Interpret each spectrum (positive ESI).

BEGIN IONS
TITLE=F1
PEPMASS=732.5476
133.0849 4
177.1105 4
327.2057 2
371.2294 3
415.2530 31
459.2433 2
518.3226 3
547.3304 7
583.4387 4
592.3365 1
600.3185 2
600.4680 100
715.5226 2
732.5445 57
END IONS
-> Ion formula probably C36H78NO13+. This scan alone may not settle the call. Retention 1.6 min.

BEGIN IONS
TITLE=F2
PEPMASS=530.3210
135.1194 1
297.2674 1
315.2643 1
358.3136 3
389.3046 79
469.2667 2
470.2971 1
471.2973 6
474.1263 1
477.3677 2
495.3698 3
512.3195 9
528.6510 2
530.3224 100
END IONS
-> Precursor loses C2H8NO4P to 389.3046. No confident formula. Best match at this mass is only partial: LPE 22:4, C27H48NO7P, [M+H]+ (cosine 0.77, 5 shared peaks). Retention 1.9 min.

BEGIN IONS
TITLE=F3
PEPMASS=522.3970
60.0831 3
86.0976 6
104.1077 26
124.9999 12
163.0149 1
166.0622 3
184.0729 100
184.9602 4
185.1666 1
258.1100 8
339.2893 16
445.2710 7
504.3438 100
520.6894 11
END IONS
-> Fragments with one fitting formula: 104.1077 C5H14NO+, 86.0976 C5H12N+. No confident formula. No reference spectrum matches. Retention 1.8 min.

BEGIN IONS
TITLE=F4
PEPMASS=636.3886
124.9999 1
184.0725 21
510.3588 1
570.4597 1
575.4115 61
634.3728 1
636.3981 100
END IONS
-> Formula candidates: C31H59NO10P+ 0.11. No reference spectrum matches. Retention 2.0 min.

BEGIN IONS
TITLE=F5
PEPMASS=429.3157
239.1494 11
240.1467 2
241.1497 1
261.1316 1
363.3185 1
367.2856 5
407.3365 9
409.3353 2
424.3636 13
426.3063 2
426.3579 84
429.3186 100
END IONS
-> Composition C22H46NaO6+; not identified further. Another ion of the same compound would help confirm this. Retention 1.8 min.

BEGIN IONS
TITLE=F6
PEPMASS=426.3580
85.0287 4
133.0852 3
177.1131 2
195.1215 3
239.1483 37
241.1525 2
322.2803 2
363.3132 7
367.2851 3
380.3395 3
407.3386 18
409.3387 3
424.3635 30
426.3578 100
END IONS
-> Ion formula probably C25H48NO4+. Retention 1.8 min.

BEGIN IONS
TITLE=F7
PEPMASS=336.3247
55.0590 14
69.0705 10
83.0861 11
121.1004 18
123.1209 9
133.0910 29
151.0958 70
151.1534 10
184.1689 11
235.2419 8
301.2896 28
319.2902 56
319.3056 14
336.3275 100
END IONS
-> Ion formula probably C22H42NO+. Much of the strong signal is not assigned to this ion. Retention 2.0 min.

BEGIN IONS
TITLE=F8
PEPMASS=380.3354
89.0602 15
107.0719 2
133.0860 19
151.0959 5 C6H15O4+
177.1131 4
195.1231 100 C8H19O5+
195.9289 1
305.1732 1
322.2768 8
338.2057 1
363.3123 51 C20H43O5+ loss of NH3
380.3369 23 C20H46NO5+ precursor
END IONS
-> [M+NH4]+ of C20H42O5; probably 3,6,9,12-Tetraoxatetracosan-1-ol, CCCCCCCCCCCCOCCOCCOCCOCCO or a near isomer. Class: Organooxygen compounds. Retention 1.8 min.
Ranked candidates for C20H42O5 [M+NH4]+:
3,6,9,12-Tetraoxatetracosan-1-ol, CCCCCCCCCCCCOCCOCCOCCOCCO, p=0.79
2-[2-[2-[2-(3-methylundecoxy)ethoxy]ethoxy]ethoxy]ethanol, CCCCCCCCC(C)CCOCCOCCOCCOCCO, p=0.04
not listed, p=0.17

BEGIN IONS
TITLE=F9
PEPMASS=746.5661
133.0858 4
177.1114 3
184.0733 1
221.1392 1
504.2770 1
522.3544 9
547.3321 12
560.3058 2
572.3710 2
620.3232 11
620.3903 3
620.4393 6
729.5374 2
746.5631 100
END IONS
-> Ion formula probably C37H80NO13+. This spectrum alone may not be enough to confirm it. Retention 1.8 min.

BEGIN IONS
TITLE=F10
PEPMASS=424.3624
89.0600 12
133.0858 27
151.0958 4
177.1106 9
195.1223 31 C8H19O5+
239.1489 100 C10H23O6+
322.2737 2
338.2091 1
363.3100 22 C20H43O5+ loss of C2H7NO
380.2700 1
380.3361 9
407.3365 42 C22H47O6+ loss of NH3
424.3643 64 C22H50NO6+ precursor
END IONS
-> [M+NH4]+ of C22H46O6; probably Laureth-5, CCCCCCCCCCCCOCCOCCOCCOCCOCCO or a near isomer. Class: Organooxygen compounds. Retention 1.8 min.
Ranked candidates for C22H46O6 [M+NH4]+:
Laureth-5, CCCCCCCCCCCCOCCOCCOCCOCCOCCO, p=0.77
CCCCCCCCCCC(C)OCCOCCOCCOCCOCCO, p=0.04
not listed, p=0.19

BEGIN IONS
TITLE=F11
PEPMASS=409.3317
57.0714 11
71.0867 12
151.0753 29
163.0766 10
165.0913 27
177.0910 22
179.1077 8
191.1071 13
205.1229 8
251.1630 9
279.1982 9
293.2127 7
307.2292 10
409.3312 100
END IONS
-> Formula candidates: C25H45O4+ 0.80. Top candidate: [M+H]+ of C25H44O4. Under C25H45O4+: main product ions: 307.2292 C19H31O3+, 293.2127 C18H29O3+, 279.1982 C17H27O3+, 251.1630 C15H23O3+, 205.1229 C13H17O2+, 191.1071 C12H15O2+, 179.1077 C11H15O2+, 177.0910 C11H13O2+, 165.0913 C10H13O2+, 163.0766 C10H11O2+, 151.0753 C9H11O2+, 71.0867 C5H11+. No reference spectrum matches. Retention 2.0 min.

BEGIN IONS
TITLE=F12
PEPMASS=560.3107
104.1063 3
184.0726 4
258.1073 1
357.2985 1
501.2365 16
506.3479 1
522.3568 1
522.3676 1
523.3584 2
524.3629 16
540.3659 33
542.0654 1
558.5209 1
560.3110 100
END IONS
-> Composition C26H52KNO7P+; not identified further. This scan alone may not settle the call. Retention 1.8 min.

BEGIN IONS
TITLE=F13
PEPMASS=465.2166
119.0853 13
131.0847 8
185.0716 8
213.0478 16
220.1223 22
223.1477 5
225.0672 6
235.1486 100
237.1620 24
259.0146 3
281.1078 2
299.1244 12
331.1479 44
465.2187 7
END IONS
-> Formula candidates: C21H39O7P2+ 0.13. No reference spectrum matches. Retention 1.9 min.

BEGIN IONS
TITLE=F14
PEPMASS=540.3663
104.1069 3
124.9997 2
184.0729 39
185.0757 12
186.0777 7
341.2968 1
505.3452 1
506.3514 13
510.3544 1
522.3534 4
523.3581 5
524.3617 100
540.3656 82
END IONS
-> Likely formula C26H54NO8P ([M+H]+, ion C26H55NO8P+). Much of the strong signal is not assigned to this ion. Retention 1.8 min.

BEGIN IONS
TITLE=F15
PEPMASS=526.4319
89.0605 4
133.0859 11
177.1120 5
184.0739 7
221.1382 1
239.1485 1
283.1755 1
327.2027 47 C14H31O8+
327.2916 1
492.3456 2
509.4059 9 C27H57O8+ loss of NH3
510.3561 6
524.7531 1
526.4332 100 C27H60NO8+ precursor
END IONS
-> Likely formula C27H56O8 ([M+NH4]+, ion C27H60NO8+). Class: Organooxygen compounds. Retention 2.0 min.

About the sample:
Sample origin: Mus musculus
This injection: treatment: maternal Mediterranean high-fat diet, no BPA; time: 10 months; material: plasma
Data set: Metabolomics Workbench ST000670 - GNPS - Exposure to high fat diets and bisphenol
